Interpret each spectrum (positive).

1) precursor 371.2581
145.104  72 | 159.116  117 "C12H15+" | 171.118  78 "C13H15+" | 183.112  73 | 197.133  122 "C15H17+" | 211.146  87 | 223.149  69 "C17H19+" | 311.197  82 | 317.222  107 | 335.238  400 "C24H31O+ loss of 2 H2O" | 336.234  108 | 353.246  999 "C24H33O2+ loss of H2O" | 354.251  160 | 371.259  919
Result: The ion is C24H35O3+. Likely class: Steroids and steroid derivatives. This scan alone may not settle the call. RT = 4.2 min

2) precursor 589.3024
165.069  49 "C13H9+" | 210.114  61 "C11H16NO3+" | 211.124  100 "C14H15N2+" | 269.126  72 | 316.262  51 | 337.097  48 | 343.165  999 "C19H23N2O4+" | 344.171  310 | 345.165  62 | 466.253  62 | 467.241  51 | 510.457  42 | 587.293  111 | 589.305  447 "precursor"
Result: Ion formula probably C33H41N4O6+. Likely class: Tetrapyrroles and derivatives. RT = 3.5 min.
Possible structures for C33H40N4O6 [M+H]+ (probability): C=CC1=C(C)C(CC2=NC(=Cc3[nH]c(CC4NC(=O)C(C)=C4CC)c(C)c3CCC(=O)O)C(CCC(=O)O)=C2C)NC1=O 0.49 | none of these 0.51

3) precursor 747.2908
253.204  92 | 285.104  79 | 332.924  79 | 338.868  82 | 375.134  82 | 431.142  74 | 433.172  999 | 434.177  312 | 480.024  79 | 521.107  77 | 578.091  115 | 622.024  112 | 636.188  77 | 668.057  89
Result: Not annotated. RT = 3.4 min

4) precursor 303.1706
95.020  73 | 109.098  67 | 124.007  67 | 124.076  172 "C7H10NO+" | 163.031  52 | 174.003  50 | 175.003  55 | 180.103  999 "C10H14NO2+" | 181.105  111 | 184.941  61 | 209.930  57 | 218.103  107 | 283.026  55 | 303.167  115 "precursor"
Result: Likely formula C17H22N2O3 ([M+H]+, ion C17H23N2O3+). RT = 3.2 min

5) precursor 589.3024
164.070  56 "C9H10NO2+" | 180.100  26 | 211.123  56 "C14H15N2+" | 269.124  21 | 343.165  999 "C19H23N2O4+" | 344.170  222 | 465.224  31 | 466.230  58 "C26H32N3O5+" | 467.240  29 | 587.293  87 | 589.303  626 "precursor"
Result: [M+H]+ of C33H40N4O6; best candidate, uncertain: C=CC1=C(C)C(CC2=NC(=Cc3[nH]c(CC4NC(=O)C(C)=C4CC)c(C)c3CCC(=O)O)C(CCC(=O)O)=C2C)NC1=O. Likely class: Tetrapyrroles and derivatives. RT = 3.6 min.
Possible structures for C33H40N4O6 [M+H]+ (probability): C=CC1=C(C)C(CC2=NC(=Cc3[nH]c(CC4NC(=O)C(C)=C4CC)c(C)c3CCC(=O)O)C(CCC(=O)O)=C2C)NC1=O 0.59 | none of these 0.41

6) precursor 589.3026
164.070  27 | 211.121  27 | 269.129  21 | 283.144  26 | 343.165  999 "C19H23N2O4+" | 344.167  186 | 345.169  40 | 465.224  26 | 466.232  21 | 467.235  42 "C30H31N2O3+" | 587.286  128 | 589.302  541 "precursor"
Result: [M+H]+ of C33H40N4O6; best candidate, uncertain: C=CC1=C(C)C(CC2=NC(=Cc3[nH]c(CC4NC(=O)C(C)=C4CC)c(C)c3CCC(=O)O)C(CCC(=O)O)=C2C)NC1=O. Likely class: Tetrapyrroles and derivatives. RT = 3.6 min.
Possible structures for C33H40N4O6 [M+H]+ (probability): C=CC1=C(C)C(CC2=NC(=Cc3[nH]c(CC4NC(=O)C(C)=C4CC)c(C)c3CCC(=O)O)C(CCC(=O)O)=C2C)NC1=O 0.59 | none of these 0.41

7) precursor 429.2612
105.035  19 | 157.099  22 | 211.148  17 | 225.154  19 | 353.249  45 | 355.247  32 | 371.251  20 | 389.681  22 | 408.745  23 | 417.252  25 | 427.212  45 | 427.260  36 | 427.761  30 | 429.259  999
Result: Ion formula probably C24H38NaO5+. This scan alone may not settle the call. RT = 4.2 min

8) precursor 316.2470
85.029  97 "C4H5O2+" | 105.034  94 "C7H5O+" | 106.039  21 | 149.031  27 | 149.060  999 "C9H9O2+" | 150.062  114 | 257.174  26 | 316.247  130 "precursor"
Result: Ion formula probably C17H34NO4+. RT = 4.3 min

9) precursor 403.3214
145.101  91 "C11H13+" | 146.100  46 | 149.134  67 | 161.133  57 "C12H17+" | 185.133  61 "C14H17+" | 215.180  61 "C16H23+" | 253.199  82 | 255.213  47 | 257.193  47 | 349.288  96 "C26H37+ loss of 3 H2O" | 367.302  123 "C26H39O+ loss of 2 H2O" | 385.311  999 "C26H41O2+ loss of H2O" | 386.313  251 | 403.319  371 "precursor"
Result: Tentatively CC(CCC(O)CCO)C1CCC2C3C(O)CC4CC(O)CCC4(C)C3CC(O)C12C or a related isomer (C26H46O5, [M+H-2H2O]+). Likely class: Steroids and steroid derivatives. RT = 4.4 min

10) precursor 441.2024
79.905  66 | 129.072  55 | 145.029  252 "C9H5O2+" | 149.063  154 | 177.054  999 "C10H9O3+" | 178.056  141 | 192.995  57 | 197.008  54 "C8H5O6+" | 250.941  55 | 265.154  405 "C14H21N2O3+" | 273.189  57 | 330.148  59 "C22H20NO2+" | 382.012  66 | 398.201  70
Result: [M+H]+ of C24H28N2O6; probably Diferuloyl putrescine, COc1cc(C=CC(=O)NCCCCNC(=O)C=Cc2ccc(O)c(OC)c2)ccc1O or a near isomer. Likely class: Cinnamic acids and derivatives. RT = 3.3 min.
Possible structures for C24H28N2O6 [M+H]+ (probability): Diferuloyl putrescine, COc1cc(C=CC(=O)NCCCCNC(=O)C=Cc2ccc(O)c(OC)c2)ccc1O 0.44 | COc1ccc(C=CC(=O)NCCCCNC(=O)C=Cc2ccc(OC)c(O)c2)cc1O 0.12 | COc1cc(C=CC(=O)N(CCCCN)C(=O)C=Cc2ccc(O)c(OC)c2)ccc1O 0.03 | none of these 0.41

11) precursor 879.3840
145.017  151 | 177.054  999 | 178.053  255 | 267.060  151 "C11H11N2O6+" | 291.138  164 "C20H19O2+" | 307.090  135 | 323.090  142 | 323.163  120 "C21H23O3+" | 325.105  296 | 326.109  164 "C11H20NO10+" | 410.113  135 "C24H16N3O4+" | 439.185  186 | 440.196  195 "C27H26N3O3+" | 879.383  980 "precursor"
Result: Likely formula C48H54N4O12 ([M+H]+, ion C48H55N4O12+). This scan alone may not settle the call. RT = 4.1 min

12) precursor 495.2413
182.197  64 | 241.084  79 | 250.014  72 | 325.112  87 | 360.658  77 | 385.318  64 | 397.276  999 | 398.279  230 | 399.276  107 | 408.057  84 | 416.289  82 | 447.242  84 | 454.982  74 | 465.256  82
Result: The ion is C24H40NaO7S+. This scan alone may not settle the call. Some main peaks are unassigned, so the spectrum may be mixed. RT = 4.4 min

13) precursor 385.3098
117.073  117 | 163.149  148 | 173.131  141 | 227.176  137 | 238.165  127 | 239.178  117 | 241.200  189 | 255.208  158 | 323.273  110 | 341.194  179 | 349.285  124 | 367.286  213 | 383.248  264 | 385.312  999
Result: The ion is C26H41O2+. This scan alone may not settle the call. RT = 4.4 min

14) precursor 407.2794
185.138  145 | 199.151  155 | 213.162  124 "C16H21+" | 245.151  177 | 271.170  122 | 307.242  352 "C23H31+" | 335.239  233 "C24H31O+ loss of H8O4" | 353.245  999 "C24H33O2+ loss of 3 H2O" | 354.252  150 | 371.260  517 "C24H35O3+ loss of 2 H2O" | 372.260  160 | 389.271  492 "C24H37O4+ loss of H2O" | 390.271  162 | 407.281  122 "precursor"
Result: [M+H]+ of C24H38O5; best candidate, uncertain: 3-alpha-7-beta-12-keto, CC(CCC(=O)O)C1CCC2C3C(O)CC4CC(O)CCC4(C)C3CC(=O)C12C. Likely class: Steroids and steroid derivatives. RT = 4.2 min.
Possible structures for C24H38O5 [M+H]+ (probability): 3-alpha-7-beta-12-keto, CC(CCC(=O)O)C1CCC2C3C(O)CC4CC(O)CCC4(C)C3CC(=O)C12C 0.54 | 3alpha,12beta-Dihydroxy-11-oxo-5beta-cholan-24-oic Acid, CC(CCC(=O)O)C1CCC2C3CCC4CC(O)CCC4(C)C3C(=O)C(O)C12C 0.05 | CC(CCC(=O)O)C1CC(=O)C2C3CCC4CC(O)CCC4(C)C3CC(O)C12C 0.04 | none of these 0.37

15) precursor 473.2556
118.087  82 | 151.878  61 | 159.113  89 | 161.137  67 "C9H21S+" | 195.139  191 "C12H19O2+" | 217.199  76 "C13H29S+" | 221.156  67 "C11H25O2S+" | 263.202  78 | 357.175  95 "C18H29O5S+" | 357.281  999 "C21H41O2S+" | 358.282  221 | 375.289  191 "C24H39O3+ loss of H2O4S" | 414.085  85 | 450.148  69
Result: Likely formula C24H40O7S ([M+H]+, ion C24H41O7S+). Likely class: Steroids and steroid derivatives. RT = 4.4 min

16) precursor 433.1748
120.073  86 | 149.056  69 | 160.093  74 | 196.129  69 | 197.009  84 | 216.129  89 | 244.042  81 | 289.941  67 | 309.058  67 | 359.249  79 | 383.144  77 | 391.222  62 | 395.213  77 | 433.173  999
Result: Ion formula probably C23H26N2NaO5+. This ion alone may not settle the call. RT = 3.4 min

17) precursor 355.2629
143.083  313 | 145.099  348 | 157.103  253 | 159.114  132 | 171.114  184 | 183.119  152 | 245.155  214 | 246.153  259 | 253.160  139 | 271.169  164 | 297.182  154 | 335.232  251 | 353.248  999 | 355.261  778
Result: Ion formula probably C24H35O2+. RT = 4.2 min

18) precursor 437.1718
166.093  107 | 199.126  119 | 221.081  92 "C12H13O4+" | 249.054  107 "C16H9O3+" | 249.109  172 "C9H17N2O6+" | 250.063  113 | 262.068  110 | 289.112  92 | 334.043  92 | 378.096  969 "C21H16NO6+ loss of C3H9N" | 379.098  228 | 420.143  335 "C24H22NO6+ loss of NH3" | 421.149  92 | 437.169  999 "precursor"
Result: Ion formula probably C24H25N2O6+. This scan alone may not settle the call. RT = 3.1 min

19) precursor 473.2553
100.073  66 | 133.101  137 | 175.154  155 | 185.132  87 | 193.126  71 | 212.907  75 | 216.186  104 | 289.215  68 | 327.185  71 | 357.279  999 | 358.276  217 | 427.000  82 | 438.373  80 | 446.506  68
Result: The ion is C24H41O7S+. This scan alone may not settle the call. RT = 4.3 min

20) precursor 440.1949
115.088  105 | 117.034  122 "C8H5O+" | 133.088  96 | 145.028  280 "C9H5O2+" | 169.058  82 | 177.053  999 "C10H9O3+" | 270.122  82 | 279.069  82 | 282.132  85 "C14H20NO5+" | 291.141  139 | 296.119  113 | 329.986  85 | 399.103  88 | 410.079  93
Result: Ion formula probably C21H30NO9+. This scan alone may not settle the call. RT = 4.1 min

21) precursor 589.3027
164.069  53 | 204.962  25 | 211.121  25 | 343.165  999 "C19H23N2O4+" | 344.167  205 | 345.176  41 "C14H25N4O6+" | 465.227  56 "C28H33O6+" | 466.239  39 | 467.242  30 | 586.043  25 | 587.227  30 | 587.295  122 | 587.513  32 | 589.305  439 "precursor"
Result: [M+H]+ of C33H40N4O6; best candidate, uncertain: C=CC1=C(C)C(CC2=NC(=Cc3[nH]c(CC4NC(=O)C(C)=C4CC)c(C)c3CCC(=O)O)C(CCC(=O)O)=C2C)NC1=O. Likely class: Tetrapyrroles and derivatives. RT = 3.6 min.
Possible structures for C33H40N4O6 [M+H]+ (probability): C=CC1=C(C)C(CC2=NC(=Cc3[nH]c(CC4NC(=O)C(C)=C4CC)c(C)c3CCC(=O)O)C(CCC(=O)O)=C2C)NC1=O 0.57 | none of these 0.43

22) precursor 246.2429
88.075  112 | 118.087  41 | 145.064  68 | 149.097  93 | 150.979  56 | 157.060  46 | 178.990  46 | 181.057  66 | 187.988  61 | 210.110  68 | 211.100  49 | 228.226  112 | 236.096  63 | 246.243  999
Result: Likely formula C14H31NO2 ([M+H]+, ion C14H32NO2+). RT = 3.9 min

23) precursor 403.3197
83.085  77 "C6H11+" | 129.090  105 "C7H13O2+" | 171.116  81 "C13H15+" | 173.127  97 | 211.147  88 "C16H19+" | 213.165  72 "C16H21+" | 253.194  129 | 254.198  129 | 349.292  167 | 367.313  132 | 368.289  81 | 385.312  999 "C26H41O2+ loss of H2O" | 386.310  92 | 403.322  404 "precursor"
Result: Ion formula probably C26H43O3+. RT = 4.4 min

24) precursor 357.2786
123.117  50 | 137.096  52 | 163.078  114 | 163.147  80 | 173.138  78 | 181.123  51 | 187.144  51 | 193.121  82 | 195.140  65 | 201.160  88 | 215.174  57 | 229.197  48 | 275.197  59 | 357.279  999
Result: Ion formula probably C24H37O2+. RT = 4.4 min

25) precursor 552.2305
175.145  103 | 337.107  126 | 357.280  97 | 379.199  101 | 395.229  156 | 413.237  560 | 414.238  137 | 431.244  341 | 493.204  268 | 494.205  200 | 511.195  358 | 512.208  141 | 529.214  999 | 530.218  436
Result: Unknown. RT = 4.4 min

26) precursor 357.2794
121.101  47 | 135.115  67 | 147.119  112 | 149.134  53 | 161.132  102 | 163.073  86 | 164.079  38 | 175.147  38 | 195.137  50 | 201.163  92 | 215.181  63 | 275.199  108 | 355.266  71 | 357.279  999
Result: The ion is C24H37O2+. RT = 4.4 min

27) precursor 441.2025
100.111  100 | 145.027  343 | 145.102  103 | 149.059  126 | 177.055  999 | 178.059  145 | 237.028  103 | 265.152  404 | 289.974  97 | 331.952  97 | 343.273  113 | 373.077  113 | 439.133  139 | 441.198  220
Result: [M+H]+ of C24H28N2O6, probably Diferuloyl putrescine, COc1cc(C=CC(=O)NCCCCNC(=O)C=Cc2ccc(O)c(OC)c2)ccc1O. RT = 3.4 min

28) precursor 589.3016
164.071  34 | 211.122  39 | 283.145  29 | 343.164  999 "C19H23N2O4+" | 344.169  222 | 466.230  57 "C26H32N3O5+" | 467.239  45 | 587.290  76 | 589.302  454 "precursor"
Result: [M+H]+ of C33H40N4O6; best candidate, uncertain: C=CC1=C(C)C(CC2=NC(=Cc3[nH]c(CC4NC(=O)C(C)=C4CC)c(C)c3CCC(=O)O)C(CCC(=O)O)=C2C)NC1=O. Likely class: Tetrapyrroles and derivatives. RT = 3.6 min.
Possible structures for C33H40N4O6 [M+H]+ (probability): C=CC1=C(C)C(CC2=NC(=Cc3[nH]c(CC4NC(=O)C(C)=C4CC)c(C)c3CCC(=O)O)C(CCC(=O)O)=C2C)NC1=O 0.59 | none of these 0.41

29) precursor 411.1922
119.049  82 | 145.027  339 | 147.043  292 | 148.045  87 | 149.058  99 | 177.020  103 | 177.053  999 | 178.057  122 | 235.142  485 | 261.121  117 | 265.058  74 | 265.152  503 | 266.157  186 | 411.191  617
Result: The ion is C23H27N2O5+. This scan alone may not settle the call. RT = 3.4 min

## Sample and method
Species: Homo sapiens
MS platform: impact
Time: day 0
Clinical group: healthy
Method: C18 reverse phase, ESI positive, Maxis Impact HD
Material: feces
Extract: ethanol-water (9:1)
Dataset: Malawi Legume Study
Accession: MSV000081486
